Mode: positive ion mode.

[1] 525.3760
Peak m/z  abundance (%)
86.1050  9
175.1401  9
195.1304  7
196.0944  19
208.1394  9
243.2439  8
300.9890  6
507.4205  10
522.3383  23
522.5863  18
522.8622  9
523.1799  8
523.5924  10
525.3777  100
Best ion formula, uncertain: C28H54NaO7+. This ion alone may not settle the call. Observed at 8.7 min.

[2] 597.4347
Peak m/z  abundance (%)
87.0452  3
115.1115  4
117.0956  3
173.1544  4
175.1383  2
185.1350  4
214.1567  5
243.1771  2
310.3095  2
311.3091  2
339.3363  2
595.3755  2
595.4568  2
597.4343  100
Best ion formula, uncertain: C32H62NaO8+. This ion alone may not settle the call. Observed at 8.7 min.

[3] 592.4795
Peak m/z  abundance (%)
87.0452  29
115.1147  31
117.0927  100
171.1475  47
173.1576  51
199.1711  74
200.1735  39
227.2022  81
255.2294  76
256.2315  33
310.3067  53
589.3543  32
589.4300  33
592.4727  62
Formula: undetermined. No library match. Observed at 8.7 min.

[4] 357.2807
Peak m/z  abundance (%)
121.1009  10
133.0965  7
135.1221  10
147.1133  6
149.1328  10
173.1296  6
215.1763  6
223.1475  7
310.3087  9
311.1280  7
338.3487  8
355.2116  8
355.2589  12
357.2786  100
Best ion formula, uncertain: C24H37O2+. This scan alone may not settle the call. Observed at 8.7 min.

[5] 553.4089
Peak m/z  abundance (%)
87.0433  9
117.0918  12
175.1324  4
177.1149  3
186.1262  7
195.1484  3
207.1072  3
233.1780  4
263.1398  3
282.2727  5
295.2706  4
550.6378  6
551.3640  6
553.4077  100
Best ion formula, uncertain: C30H58NaO7+. This scan alone may not settle the call. Observed at 8.8 min.

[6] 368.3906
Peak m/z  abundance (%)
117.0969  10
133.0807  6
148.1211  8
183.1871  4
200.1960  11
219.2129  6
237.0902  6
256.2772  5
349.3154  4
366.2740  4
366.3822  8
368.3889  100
Best ion formula, uncertain: C24H50NO+. This scan alone may not settle the call. Observed at 8.9 min.

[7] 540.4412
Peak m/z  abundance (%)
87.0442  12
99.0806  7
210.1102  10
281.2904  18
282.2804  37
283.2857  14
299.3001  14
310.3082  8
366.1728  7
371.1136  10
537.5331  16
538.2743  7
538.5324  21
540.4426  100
Small ions: 99.0806 C6H11O+, 87.0442 C4H7O2+. Formula: undetermined. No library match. Observed at 8.9 min.

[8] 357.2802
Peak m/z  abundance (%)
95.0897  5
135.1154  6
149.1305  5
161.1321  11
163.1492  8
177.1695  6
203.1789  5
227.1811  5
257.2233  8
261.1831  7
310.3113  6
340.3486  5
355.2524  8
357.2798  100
Best ion formula, uncertain: C24H37O2+. Observed at 8.9 min.

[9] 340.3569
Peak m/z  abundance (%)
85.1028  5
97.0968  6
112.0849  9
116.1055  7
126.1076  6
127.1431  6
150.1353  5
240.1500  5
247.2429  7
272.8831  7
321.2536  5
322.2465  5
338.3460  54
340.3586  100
Composition C22H46NO+; not identified further. This scan alone may not settle the call. Observed at 8.9 min.

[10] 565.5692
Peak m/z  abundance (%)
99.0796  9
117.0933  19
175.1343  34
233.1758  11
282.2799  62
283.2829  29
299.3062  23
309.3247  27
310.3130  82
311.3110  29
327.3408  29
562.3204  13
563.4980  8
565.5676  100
Best ion formula, uncertain: C36H73N2O2+. This scan alone may not settle the call. Observed at 8.9 min.

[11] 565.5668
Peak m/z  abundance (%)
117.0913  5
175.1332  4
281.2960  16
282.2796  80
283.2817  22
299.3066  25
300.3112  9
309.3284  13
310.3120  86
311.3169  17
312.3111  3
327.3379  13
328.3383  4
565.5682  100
Composition C36H73N2O2+; not identified further. Observed at 9.0 min.

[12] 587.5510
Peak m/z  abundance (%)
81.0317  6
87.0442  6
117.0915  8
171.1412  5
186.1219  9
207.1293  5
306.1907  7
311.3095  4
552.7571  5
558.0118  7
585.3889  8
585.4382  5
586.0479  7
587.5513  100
Composition C36H72N2NaO2+; not identified further. This ion alone may not settle the call. Observed at 9.0 min.

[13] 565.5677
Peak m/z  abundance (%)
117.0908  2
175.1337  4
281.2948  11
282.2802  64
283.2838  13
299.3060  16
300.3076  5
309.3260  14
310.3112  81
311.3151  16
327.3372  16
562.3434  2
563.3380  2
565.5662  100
[M+H]+ of C36H72N2O2; probably N-[2-(hexadecanoylamino)ethyl]octadecanamide, CCCCCCCCCCCCCCCCCC(=O)NCCNC(=O)CCCCCCCCCCCCCCC or a near isomer. Class: Fatty Acyls. Estimated probability 0.73. Observed at 9.0 min.
Structure candidates for C36H72N2O2 [M+H]+, most likely first: N-[2-(hexadecanoylamino)ethyl]octadecanamide, CCCCCCCCCCCCCCCCCC(=O)NCCNC(=O)CCCCCCCCCCCCCCC, p=73%; not listed, p=27%
Peak formulas, by exact mass: 281.2948 C18H37N2+; 282.2802 C18H36NO+; 299.3060 C18H39N2O+; 309.3260 C20H41N2+; 310.3112 C20H40NO+; 327.3372 C20H43N2O+; 565.5662 precursor

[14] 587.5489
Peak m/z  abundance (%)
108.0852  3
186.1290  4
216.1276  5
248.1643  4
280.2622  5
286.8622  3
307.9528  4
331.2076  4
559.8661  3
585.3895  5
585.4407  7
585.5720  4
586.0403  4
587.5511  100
Best ion formula, uncertain: C36H72N2NaO2+. This ion alone may not settle the call. Observed at 9.0 min.

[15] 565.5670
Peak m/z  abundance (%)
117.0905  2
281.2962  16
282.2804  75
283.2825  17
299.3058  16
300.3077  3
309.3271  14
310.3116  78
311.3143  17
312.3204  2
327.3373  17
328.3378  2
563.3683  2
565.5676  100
[M+H]+ of C36H72N2O2; probably N-[2-(hexadecanoylamino)ethyl]octadecanamide, CCCCCCCCCCCCCCCCCC(=O)NCCNC(=O)CCCCCCCCCCCCCCC or a near isomer. Class: Fatty Acyls. This scan alone may not settle the call. Estimated probability 0.74. Observed at 9.0 min.
Structure candidates for C36H72N2O2 [M+H]+, most likely first: N-[2-(hexadecanoylamino)ethyl]octadecanamide, CCCCCCCCCCCCCCCCCC(=O)NCCNC(=O)CCCCCCCCCCCCCCC, p=74%; not listed, p=26%
Peak formulas, by exact mass: 281.2962 C18H37N2+; 299.3058 C18H39N2O+; 309.3271 C20H41N2+; 310.3116 C20H40NO+; 327.3373 C20H43N2O+; 565.5676 precursor

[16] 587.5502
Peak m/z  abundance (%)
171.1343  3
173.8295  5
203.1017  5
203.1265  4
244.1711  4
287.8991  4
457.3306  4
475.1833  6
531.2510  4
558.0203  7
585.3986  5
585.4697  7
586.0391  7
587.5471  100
Best ion formula, uncertain: C36H72N2NaO2+. This ion alone may not settle the call. Observed at 9.0 min.

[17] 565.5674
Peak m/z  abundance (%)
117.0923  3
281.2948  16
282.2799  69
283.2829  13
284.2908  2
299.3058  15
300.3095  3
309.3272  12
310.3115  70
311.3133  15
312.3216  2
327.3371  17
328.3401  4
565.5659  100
[M+H]+ of C36H72N2O2; probably N-[2-(hexadecanoylamino)ethyl]octadecanamide, CCCCCCCCCCCCCCCCCC(=O)NCCNC(=O)CCCCCCCCCCCCCCC or a near isomer. Class: Fatty Acyls. Estimated probability 0.73. Observed at 9.1 min.
Structure candidates for C36H72N2O2 [M+H]+, most likely first: N-[2-(hexadecanoylamino)ethyl]octadecanamide, CCCCCCCCCCCCCCCCCC(=O)NCCNC(=O)CCCCCCCCCCCCCCC, p=73%; not listed, p=27%
Peak formulas, by exact mass: 281.2948 C18H37N2+; 282.2799 C18H36NO+; 299.3058 C18H39N2O+; 309.3272 C20H41N2+; 310.3115 C20H40NO+; 327.3371 C20H43N2O+; 565.5659 precursor

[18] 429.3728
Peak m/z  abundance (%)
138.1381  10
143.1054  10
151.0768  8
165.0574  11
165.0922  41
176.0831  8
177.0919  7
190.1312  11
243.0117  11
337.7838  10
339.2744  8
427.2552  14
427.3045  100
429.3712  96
Best ion formula, uncertain: C29H49O2+. Observed at 9.1 min.

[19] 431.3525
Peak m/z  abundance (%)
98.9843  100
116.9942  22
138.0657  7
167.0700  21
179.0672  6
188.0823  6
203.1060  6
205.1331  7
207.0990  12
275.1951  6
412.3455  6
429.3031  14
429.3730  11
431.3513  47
Best ion formula, uncertain: C28H47O3+. This scan alone may not settle the call. Much of the strong signal is not assigned to this ion. Observed at 9.1 min.

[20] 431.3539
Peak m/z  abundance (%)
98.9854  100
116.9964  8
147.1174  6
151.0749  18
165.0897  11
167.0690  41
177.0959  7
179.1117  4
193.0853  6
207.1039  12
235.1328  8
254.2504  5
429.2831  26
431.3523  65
Best ion formula, uncertain: C28H47O3+. This scan alone may not settle the call. Much of the strong signal is not assigned to this ion. Observed at 9.1 min.

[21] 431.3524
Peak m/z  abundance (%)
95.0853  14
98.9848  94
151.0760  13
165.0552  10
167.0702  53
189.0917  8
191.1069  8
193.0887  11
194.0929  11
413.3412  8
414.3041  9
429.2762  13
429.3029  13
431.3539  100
Best ion formula, uncertain: C28H47O3+. Observed at 9.2 min.

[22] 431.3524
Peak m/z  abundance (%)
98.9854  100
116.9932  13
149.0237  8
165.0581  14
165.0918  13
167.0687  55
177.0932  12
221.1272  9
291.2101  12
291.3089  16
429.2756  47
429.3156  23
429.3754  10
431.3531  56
Best ion formula, uncertain: C28H47O3+. This scan alone may not settle the call. Much of the strong signal is not assigned to this ion. Observed at 9.2 min.

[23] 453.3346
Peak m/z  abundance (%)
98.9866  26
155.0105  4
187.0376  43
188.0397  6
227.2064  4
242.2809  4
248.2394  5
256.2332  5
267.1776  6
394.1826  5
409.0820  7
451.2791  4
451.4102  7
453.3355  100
Composition C30H45O3+; not identified further. This scan alone may not settle the call. Observed at 9.2 min.

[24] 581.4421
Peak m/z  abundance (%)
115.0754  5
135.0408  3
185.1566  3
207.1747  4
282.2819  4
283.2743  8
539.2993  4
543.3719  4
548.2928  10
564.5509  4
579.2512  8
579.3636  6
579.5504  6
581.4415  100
Best ion formula, uncertain: C32H62NaO7+. This ion alone may not settle the call. Observed at 9.2 min.

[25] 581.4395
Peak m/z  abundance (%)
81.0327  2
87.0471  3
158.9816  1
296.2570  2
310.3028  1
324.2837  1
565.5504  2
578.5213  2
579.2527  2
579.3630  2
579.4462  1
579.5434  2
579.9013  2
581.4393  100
Best ion formula, uncertain: C32H62NaO7+. This ion alone may not settle the call. Observed at 9.2 min.

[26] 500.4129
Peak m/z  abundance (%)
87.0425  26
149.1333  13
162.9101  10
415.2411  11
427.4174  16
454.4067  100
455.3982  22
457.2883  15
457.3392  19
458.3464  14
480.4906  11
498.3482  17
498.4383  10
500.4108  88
Best ion formula, uncertain: C32H54NO3+. This scan alone may not settle the call. Observed at 9.2 min.

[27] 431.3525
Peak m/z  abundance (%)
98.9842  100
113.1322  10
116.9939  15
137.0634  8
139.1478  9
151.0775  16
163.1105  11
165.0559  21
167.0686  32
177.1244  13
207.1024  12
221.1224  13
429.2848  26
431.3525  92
Best ion formula, uncertain: C28H47O3+. This scan alone may not settle the call. Observed at 9.2 min.

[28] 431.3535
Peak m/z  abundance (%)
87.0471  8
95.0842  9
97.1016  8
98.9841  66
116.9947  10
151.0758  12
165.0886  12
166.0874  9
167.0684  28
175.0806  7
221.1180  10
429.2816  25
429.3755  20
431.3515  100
Best ion formula, uncertain: C28H47O3+. This scan alone may not settle the call. Observed at 9.2 min.

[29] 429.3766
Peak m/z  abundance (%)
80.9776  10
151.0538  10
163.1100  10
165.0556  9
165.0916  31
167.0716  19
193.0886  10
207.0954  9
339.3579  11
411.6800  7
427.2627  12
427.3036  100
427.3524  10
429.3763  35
Small ions: 165.0916 C10H13O2+. Formula: undetermined. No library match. Observed at 9.2 min.

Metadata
Organism or sample type: Homo sapiens
Instrument: maXis impact HD
Method: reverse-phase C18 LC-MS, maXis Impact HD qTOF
Extract: 90% ethanol-water
Material: stool (fecal swab)
Data set: American Gut Phase 1 - Metabolomics
